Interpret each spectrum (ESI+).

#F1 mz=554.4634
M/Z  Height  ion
89.060  100
133.086  65
313.187  19  C13H29O8+
327.202  18  C14H31O8+
239.151  15
87.044  12  C4H7O2+
425.314  11
101.060  11  C5H9O2+
119.071  9  C5H11O3+
177.112  7
145.924  7
537.438  6  C29H61O8+ (NH3 lost)
400.946  5
514.117  5
Result: Likely formula C29H60O8 ([M+NH4]+, ion C29H64NO8+). Likely class: Glycerolipids. It comes off at 687 s.

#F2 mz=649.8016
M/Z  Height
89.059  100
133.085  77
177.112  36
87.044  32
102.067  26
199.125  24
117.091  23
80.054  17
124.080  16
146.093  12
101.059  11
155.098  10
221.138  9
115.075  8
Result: Low-mass fragments fit 89.059 C4H9O2+, 87.044 C4H7O2+. It comes off at 714 s.

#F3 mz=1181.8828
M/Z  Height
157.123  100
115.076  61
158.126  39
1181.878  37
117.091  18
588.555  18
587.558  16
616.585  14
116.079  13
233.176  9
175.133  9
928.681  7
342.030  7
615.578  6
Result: Low-mass fragments fit 157.123 C9H17O2+, 117.091 C6H13O2+, 115.076 C6H11O2+. It comes off at 723 s.

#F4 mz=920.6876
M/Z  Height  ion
133.086  100
920.690  41  C46H98NO16+ (precursor)
177.112  35  C8H17O4+
117.091  23  C6H13O2+
903.666  14  C46H95O16+ (NH3 lost)
313.311  13  C20H41O2+
221.139  11  C10H21O5+
97.101  10  C7H13+
357.337  8  C22H45O3+
131.071  7  C6H11O3+
269.284  7  C18H37O+
355.283  7  C21H39O4+
175.097  7  C8H15O4+
309.191  5  C14H29O7+
Result: Likely formula C46H94O16 ([M+NH4]+, ion C46H98NO16+). It comes off at 720 s.
Structure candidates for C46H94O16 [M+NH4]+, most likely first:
CCCCCCCCCCCCCCCCOCCOCCOCCOCCOCCOCCOCCOCCOCCOCCOCCOCCOCCOCCOCCO, p=45%
something else, p=55%

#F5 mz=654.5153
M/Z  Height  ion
89.060  100
133.086  54
87.044  25  C4H7O2+
175.097  21  C8H15O4+
101.060  18  C5H9O2+
177.113  17
287.223  16  C16H31O4+
654.519  15  C34H72NO10+ (precursor)
117.091  15  C6H13O2+
102.068  13
131.070  12  C6H11O3+
115.076  12  C6H11O2+
124.081  10
103.039  9  C4H7O3+
Result: Likely formula C34H68O10 ([M+NH4]+, ion C34H72NO10+). It comes off at 701 s.

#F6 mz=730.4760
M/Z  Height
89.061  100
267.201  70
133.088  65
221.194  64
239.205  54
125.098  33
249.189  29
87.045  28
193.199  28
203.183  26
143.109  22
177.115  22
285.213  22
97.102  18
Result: Unknown. It comes off at 755 s.

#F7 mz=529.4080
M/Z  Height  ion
529.410  100  C28H58NaO7+ (precursor)
89.060  73
133.086  36
134.090  17
329.207  17
90.063  16
330.211  13
328.207  12
91.063  9
288.112  6
327.203  6
287.108  6
91.055  5  C7H7+
178.117  4
Result: Tentatively CCCCCCCCCCCCCCCCOCCOCCOCCOCCOCCOCCO or a related isomer (C28H58O7, [M+Na]+). Likely class: Organooxygen compounds. Another ion of the same compound would help confirm this. It comes off at 730 s.

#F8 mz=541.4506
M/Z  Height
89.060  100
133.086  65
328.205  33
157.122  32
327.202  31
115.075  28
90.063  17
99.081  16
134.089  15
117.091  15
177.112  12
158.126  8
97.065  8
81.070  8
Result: Tentatively CCCCCCCCCCCCCCOCCOCCOCCOCCOCCOCCOCCO or a related isomer (C28H58O8, [M+NH4]+). Likely class: Organooxygen compounds. What was isolated is the M+1 isotope of that ion. It comes off at 694 s.

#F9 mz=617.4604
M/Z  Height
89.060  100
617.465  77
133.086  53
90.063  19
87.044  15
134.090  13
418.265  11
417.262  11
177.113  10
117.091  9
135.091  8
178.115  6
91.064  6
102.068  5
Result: Low-mass fragments fit 117.091 C6H13O2+, 89.060 C4H9O2+, 87.044 C4H7O2+. It comes off at 727 s.

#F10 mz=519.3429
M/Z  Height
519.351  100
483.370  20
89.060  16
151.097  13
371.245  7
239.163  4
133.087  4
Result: Low-mass fragments fit 89.060 C4H9O2+. It comes off at 704 s.

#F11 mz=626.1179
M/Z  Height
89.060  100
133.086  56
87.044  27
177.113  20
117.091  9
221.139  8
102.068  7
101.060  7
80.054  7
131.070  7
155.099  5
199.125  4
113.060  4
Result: Low-mass fragments fit 131.070 C6H11O3+, 117.091 C6H13O2+, 101.060 C5H9O2+, 89.060 C4H9O2+, 87.044 C4H7O2+. It comes off at 745 s.

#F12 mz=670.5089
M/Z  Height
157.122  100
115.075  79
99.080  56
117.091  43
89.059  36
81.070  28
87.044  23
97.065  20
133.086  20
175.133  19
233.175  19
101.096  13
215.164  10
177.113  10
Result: Low-mass fragments fit 157.122 C9H17O2+, 89.059 C4H9O2+, 87.044 C4H7O2+, 81.070 C6H9+. It comes off at 754 s.

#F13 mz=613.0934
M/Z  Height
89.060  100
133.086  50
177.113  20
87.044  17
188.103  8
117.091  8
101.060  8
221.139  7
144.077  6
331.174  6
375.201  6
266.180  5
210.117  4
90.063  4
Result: Low-mass fragments fit 117.091 C6H13O2+, 101.060 C5H9O2+, 89.060 C4H9O2+, 87.044 C4H7O2+. It comes off at 747 s.

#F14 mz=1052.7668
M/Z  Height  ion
133.086  100
1052.763  55  C52H110NO19+ (precursor)
117.091  24  C6H13O2+
177.113  24  C8H17O4+
221.139  13  C10H21O5+
652.489  10
313.313  10
320.666  10
279.237  9
268.852  9
478.031  8
106.909  6
Result: Likely formula C52H106O19 ([M+NH4]+, ion C52H110NO19+). It comes off at 718 s.
Structure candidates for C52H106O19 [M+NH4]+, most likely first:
CCCCCCCCCCCCCCCCOCCOCCOCCOCCOCCOCCOCCOCCOCCOCCOCCOCCOCCOCCOCCOCCOCCOCCO, p=45%
something else, p=55%

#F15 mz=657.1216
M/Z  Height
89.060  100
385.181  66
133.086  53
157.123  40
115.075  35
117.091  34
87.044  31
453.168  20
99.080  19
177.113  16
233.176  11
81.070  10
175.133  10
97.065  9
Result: Low-mass fragments fit 157.123 C9H17O2+, 117.091 C6H13O2+, 115.075 C6H11O2+, 99.080 C6H11O+, 97.065 C6H9O+, 89.060 C4H9O2+, 87.044 C4H7O2+, 81.070 C6H9+. Tentative formulas, best first: C32H26NaO14+ (score 0.24, explains 94%). It comes off at 742 s.

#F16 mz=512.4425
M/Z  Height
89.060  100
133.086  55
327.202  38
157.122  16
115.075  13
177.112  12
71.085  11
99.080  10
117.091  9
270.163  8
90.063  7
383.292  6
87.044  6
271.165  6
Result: Low-mass fragments fit 157.122 C9H17O2+, 117.091 C6H13O2+, 115.075 C6H11O2+, 99.080 C6H11O+, 89.060 C4H9O2+, 87.044 C4H7O2+, 71.085 C5H11+. It comes off at 689 s.

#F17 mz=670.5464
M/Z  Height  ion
89.060  100
133.087  49
85.102  22  C6H13+
177.114  14
101.060  13  C5H9O2+
117.092  12  C6H13O2+
87.044  12  C4H7O2+
229.219  9
119.071  8  C5H11O3+
467.362  6
273.245  6
653.528  5
541.400  5
Result: Tentatively CCCCCCCCCCCCCCCCCOCCOCCOCCOCCOCCOCCOCCOCCOCCO or a related isomer (C35H72O10, [M+NH4]+). It comes off at 713 s.
Structure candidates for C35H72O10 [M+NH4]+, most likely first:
CCCCCCCCCCCCCCCCCOCCOCCOCCOCCOCCOCCOCCOCCOCCO, p=43%
CCCCCCCCCCCCCCCOCCOCCOCCOCCOCCOCCOCCOCCOCCOCC, p=5%
something else, p=52%

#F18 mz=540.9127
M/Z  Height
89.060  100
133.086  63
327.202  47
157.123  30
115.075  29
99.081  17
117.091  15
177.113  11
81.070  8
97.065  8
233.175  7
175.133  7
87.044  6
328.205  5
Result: Low-mass fragments fit 157.123 C9H17O2+, 117.091 C6H13O2+, 115.075 C6H11O2+, 99.081 C6H11O+, 97.065 C6H9O+, 89.060 C4H9O2+, 87.044 C4H7O2+, 81.070 C6H9+. It comes off at 694 s.

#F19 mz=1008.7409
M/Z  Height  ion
133.086  100
1008.744  43  C50H106NO18+ (precursor)
177.112  28  C8H17O4+
117.091  21  C6H13O2+
313.312  15
131.070  11  C6H11O3+
991.717  11  C50H103O18+ (NH3 lost)
385.180  11  C26H25O3+
221.138  10  C10H21O5+
357.338  9  C22H45O3+
353.218  6  C16H33O8+
283.177  5
265.165  5  C12H25O6+
386.183  5
Result: Likely formula C50H102O18 ([M+NH4]+, ion C50H106NO18+). It comes off at 718 s.
Structure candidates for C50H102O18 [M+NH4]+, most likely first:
CCCCCCCCCCCCCCCCOCCOCCOCCOCCOCCOCCOCCOCCOCCOCCOCCOCCOCCOCCOCCOCCOCCO, p=52%
something else, p=48%

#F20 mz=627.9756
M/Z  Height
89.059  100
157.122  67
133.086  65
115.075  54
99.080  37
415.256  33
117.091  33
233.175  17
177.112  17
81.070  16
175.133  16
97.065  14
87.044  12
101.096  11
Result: Low-mass fragments fit 157.122 C9H17O2+, 89.059 C4H9O2+, 87.044 C4H7O2+, 81.070 C6H9+. It comes off at 730 s.

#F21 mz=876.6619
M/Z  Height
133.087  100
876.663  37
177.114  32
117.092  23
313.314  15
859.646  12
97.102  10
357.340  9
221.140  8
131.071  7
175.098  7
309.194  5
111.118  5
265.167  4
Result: Low-mass fragments fit 117.092 C6H13O2+, 97.102 C7H13+. It comes off at 721 s.

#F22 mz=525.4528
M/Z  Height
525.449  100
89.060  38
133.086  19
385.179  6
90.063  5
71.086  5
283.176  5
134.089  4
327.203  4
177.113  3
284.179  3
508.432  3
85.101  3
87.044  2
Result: Low-mass fragments fit 89.060 C4H9O2+, 85.101 C6H13+, 71.086 C5H11+. It comes off at 729 s.

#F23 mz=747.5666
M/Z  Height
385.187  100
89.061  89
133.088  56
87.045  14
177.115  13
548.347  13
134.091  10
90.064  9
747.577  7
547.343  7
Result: Tentative composition C37H80NO13+. What was isolated is the M+1 isotope of that ion. It comes off at 733 s.

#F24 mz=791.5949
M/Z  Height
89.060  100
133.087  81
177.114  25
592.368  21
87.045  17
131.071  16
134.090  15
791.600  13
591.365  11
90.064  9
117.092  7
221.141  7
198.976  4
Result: Tentative composition C39H84NO14+. What was isolated is the M+1 isotope of that ion. It comes off at 743 s.

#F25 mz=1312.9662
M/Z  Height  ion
117.091  100  C6H13O2+
175.133  72  C9H19O3+
233.175  47  C12H25O4+
1312.965  27  C66H138NO23+ (precursor)
291.217  15  C15H31O5+
385.176  8
407.310  7
988.222  6
765.614  6
819.594  6
249.836  6
157.123  6  C9H17O2+
194.973  5
170.861  5
Result: Tentative composition C66H138NO23+. It comes off at 703 s.
Structure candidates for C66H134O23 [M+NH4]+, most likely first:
CC(O)COC(C)COC(C)COC(C)COC(C)COC(C)COC(C)COC(C)COC(C)COC(C)COC(C)COC(C)COC(C)COC(C)COC(C)COC(C)COC(C)COC(C)COC(C)COC(C)COC(C)COC(C)CO, p=28%
something else, p=72%

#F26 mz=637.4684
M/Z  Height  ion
89.060  100
133.086  56
113.060  29  C6H9O2+
87.044  27  C4H7O2+
117.091  25  C6H13O2+
177.112  20
115.075  12  C6H11O2+
283.176  11  C12H27O7+
102.067  9
131.071  8  C6H11O3+
124.080  7
221.139  7
239.150  7  C10H23O6+
188.103  6
Result: Tentative composition C37H65O8+. It comes off at 714 s.

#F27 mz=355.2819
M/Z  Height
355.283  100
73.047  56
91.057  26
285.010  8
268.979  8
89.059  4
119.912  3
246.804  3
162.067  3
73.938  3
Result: Reads as siloxane background ion. It comes off at 742 s.

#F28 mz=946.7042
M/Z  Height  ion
117.091  100  C6H13O2+
115.076  83  C6H11O2+
99.081  61  C6H11O+
175.133  55  C9H19O3+
233.175  37  C12H25O4+
97.065  35  C6H9O+
946.692  23
157.123  22  C9H17O2+
291.217  11  C15H31O5+
101.096  6  C6H13O+
159.138  6  C9H19O2+
349.259  5  C18H37O6+
Result: Tentative composition C48H100NO16+. It comes off at 685 s.

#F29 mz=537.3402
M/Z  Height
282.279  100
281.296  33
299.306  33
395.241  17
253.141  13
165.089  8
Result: Unassigned. It comes off at 702 s.

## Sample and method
Sample origin: Escherichia coli
MS platform: Orbitrap ID-X
Run details: method: Orbitrap ID-X LC-MS/MS; extract: XAD resin
Study: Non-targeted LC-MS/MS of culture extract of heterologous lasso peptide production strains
